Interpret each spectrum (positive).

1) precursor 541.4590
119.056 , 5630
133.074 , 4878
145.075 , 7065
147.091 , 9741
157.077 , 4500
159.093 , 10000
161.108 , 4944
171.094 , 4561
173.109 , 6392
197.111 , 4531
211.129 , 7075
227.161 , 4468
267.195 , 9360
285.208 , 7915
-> Not annotated. Observed at 607 s.

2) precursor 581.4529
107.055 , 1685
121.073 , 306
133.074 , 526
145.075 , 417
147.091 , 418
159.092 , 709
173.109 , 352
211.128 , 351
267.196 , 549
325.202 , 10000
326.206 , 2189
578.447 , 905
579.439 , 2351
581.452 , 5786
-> Tentative formulas, best first: C33H61N2O6+ 0.13. Observed at 609 s.

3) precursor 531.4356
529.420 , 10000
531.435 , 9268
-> Tentative formulas, best first: C33H59N2OS+ 0.10. Observed at 609 s.

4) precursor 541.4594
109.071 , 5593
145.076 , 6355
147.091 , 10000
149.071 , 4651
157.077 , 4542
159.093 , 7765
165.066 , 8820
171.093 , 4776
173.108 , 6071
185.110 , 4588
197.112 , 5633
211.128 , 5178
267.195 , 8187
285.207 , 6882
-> Small ions: 145.076 C9H9N2+. Observed at 609 s.

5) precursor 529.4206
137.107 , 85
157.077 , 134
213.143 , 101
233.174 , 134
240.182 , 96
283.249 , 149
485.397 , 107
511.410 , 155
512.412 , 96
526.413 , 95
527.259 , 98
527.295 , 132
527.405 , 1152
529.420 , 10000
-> Mass differences fit H2O to 511.410. Small ions: 137.107 C8H13N2+. Observed at 616 s.

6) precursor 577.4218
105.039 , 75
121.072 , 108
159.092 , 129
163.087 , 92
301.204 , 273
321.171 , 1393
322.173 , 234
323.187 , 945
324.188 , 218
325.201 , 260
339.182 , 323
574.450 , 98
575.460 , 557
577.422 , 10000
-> No annotation. Observed at 617 s.

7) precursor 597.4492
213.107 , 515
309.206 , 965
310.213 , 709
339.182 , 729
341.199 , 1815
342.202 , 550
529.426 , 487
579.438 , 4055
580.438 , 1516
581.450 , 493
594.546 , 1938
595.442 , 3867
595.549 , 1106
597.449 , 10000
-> Mass differences fit H2O to 579.438. Observed at 617 s.

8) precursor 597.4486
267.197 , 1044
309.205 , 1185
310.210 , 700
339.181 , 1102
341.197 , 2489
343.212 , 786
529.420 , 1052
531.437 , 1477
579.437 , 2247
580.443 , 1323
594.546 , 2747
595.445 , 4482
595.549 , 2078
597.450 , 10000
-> Mass differences fit H2O to 579.437. Observed at 619 s.

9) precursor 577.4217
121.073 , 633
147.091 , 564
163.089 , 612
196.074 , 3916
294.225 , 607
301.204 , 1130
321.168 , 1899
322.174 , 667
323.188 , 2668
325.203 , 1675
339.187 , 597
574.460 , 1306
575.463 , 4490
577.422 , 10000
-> No confident match or formula. Observed at 619 s.

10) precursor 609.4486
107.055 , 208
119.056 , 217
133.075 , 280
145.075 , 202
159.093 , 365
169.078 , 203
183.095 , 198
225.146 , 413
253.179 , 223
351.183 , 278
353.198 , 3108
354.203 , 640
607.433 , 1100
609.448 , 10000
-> Small ions: 145.075 C9H9N2+. Observed at 625 s.

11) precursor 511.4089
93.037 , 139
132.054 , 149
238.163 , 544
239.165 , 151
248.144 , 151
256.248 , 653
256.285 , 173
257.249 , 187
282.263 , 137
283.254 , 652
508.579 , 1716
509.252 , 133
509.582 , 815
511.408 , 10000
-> No confident match or formula. Observed at 630 s.

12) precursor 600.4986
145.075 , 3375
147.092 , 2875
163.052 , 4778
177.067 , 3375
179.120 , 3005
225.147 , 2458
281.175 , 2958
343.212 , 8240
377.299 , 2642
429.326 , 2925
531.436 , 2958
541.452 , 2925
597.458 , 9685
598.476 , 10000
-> Not annotated. Observed at 632 s.

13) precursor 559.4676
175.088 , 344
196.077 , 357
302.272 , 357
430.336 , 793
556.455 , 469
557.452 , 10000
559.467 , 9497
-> Tentative formulas, best first: C31H63N2O6+ 0.14. Observed at 638 s.

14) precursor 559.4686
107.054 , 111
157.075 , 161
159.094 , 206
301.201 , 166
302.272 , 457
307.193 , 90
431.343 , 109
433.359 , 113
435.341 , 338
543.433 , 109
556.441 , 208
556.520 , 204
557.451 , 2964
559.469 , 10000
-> Tentative formulas, best first: C31H63N2O6+ 0.10. Observed at 642 s.

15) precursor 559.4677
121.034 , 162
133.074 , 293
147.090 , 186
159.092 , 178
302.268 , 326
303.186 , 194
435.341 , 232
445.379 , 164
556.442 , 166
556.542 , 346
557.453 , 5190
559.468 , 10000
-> Tentative formulas, best first: C31H63N2O6+ 0.09. Observed at 643 s.

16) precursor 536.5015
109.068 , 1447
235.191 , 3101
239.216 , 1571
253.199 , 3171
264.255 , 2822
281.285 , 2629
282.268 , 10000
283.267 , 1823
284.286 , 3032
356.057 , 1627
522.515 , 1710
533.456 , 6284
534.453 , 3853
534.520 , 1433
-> Unassigned. Observed at 649 s.

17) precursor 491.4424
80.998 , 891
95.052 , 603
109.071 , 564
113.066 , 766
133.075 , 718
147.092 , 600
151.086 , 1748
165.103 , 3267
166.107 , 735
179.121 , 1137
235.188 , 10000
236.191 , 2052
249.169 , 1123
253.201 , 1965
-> Small ions: 151.086 C8H11N2O+. Observed at 649 s.

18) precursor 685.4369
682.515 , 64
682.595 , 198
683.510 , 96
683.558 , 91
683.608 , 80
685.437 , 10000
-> Composition C42H63NaO4P+; not identified further. This ion alone may not settle the call. Observed at 658 s.

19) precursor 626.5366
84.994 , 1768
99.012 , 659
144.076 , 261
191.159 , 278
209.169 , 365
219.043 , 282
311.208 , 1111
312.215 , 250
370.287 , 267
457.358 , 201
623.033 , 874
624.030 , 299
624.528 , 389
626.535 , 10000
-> Small ions: 144.076 C5H10N3O2+. Observed at 667 s.

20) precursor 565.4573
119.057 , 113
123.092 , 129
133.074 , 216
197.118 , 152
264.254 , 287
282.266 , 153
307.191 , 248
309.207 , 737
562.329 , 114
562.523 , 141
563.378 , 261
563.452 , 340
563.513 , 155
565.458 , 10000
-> Small ions: 123.092 C7H11N2+. Observed at 674 s.

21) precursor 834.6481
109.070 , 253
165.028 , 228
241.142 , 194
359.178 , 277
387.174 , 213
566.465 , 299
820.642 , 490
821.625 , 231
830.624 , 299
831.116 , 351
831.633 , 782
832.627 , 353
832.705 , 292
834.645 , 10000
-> Tentative composition C47H89NNaO9+. This ion alone may not settle the call. Observed at 676 s.

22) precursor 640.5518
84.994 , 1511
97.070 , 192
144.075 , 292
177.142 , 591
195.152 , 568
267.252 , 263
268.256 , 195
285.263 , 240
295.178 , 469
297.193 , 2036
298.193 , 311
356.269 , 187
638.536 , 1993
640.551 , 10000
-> No confident match or formula. Observed at 679 s.

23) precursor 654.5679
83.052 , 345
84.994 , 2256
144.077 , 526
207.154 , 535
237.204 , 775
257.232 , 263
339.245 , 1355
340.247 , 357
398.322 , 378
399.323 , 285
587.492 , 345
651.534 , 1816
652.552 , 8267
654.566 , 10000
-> Tentative formulas, best first: C39H76NO6+ 0.15. Observed at 683 s.

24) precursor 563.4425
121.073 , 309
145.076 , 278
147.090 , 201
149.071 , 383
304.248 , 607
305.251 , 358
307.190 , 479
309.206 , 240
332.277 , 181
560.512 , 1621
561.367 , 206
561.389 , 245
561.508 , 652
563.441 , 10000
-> Small ions: 145.076 C9H9N2+. Observed at 693 s.

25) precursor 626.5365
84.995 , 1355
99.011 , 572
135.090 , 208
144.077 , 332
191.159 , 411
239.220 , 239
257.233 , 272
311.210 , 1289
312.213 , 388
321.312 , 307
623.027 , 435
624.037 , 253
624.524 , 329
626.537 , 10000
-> Small ions: 144.077 C5H10N3O2+. Observed at 705 s.

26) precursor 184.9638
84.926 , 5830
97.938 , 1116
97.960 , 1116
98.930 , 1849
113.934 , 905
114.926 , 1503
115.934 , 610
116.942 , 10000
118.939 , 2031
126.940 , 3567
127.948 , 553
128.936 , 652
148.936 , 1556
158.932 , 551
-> Likely inorganic or metal-containing ion. Observed at 740 s.

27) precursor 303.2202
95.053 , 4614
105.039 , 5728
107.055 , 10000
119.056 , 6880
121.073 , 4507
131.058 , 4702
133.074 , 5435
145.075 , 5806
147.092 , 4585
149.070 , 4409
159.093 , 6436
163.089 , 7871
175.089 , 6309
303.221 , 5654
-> No annotation. Observed at 752 s.

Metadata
Organism or sample type: Sarcophyton glaucum
Mass spectrometer: maXis
Preparation in this study: Dried coral extracted with dichloromethane-methanol (1:1); reverse-phase C18 LC, ESI positive mode on a Bruker maXis QTOF.
Setting: marine, 5-30 m depth
Method: C18 reverse phase, ESI positive, maXis
Material: soft coral, dried
Extract: dichloromethane-methanol (1:1)
Data set: Indonesian Marine Soft Coral in Sabang Island 2020
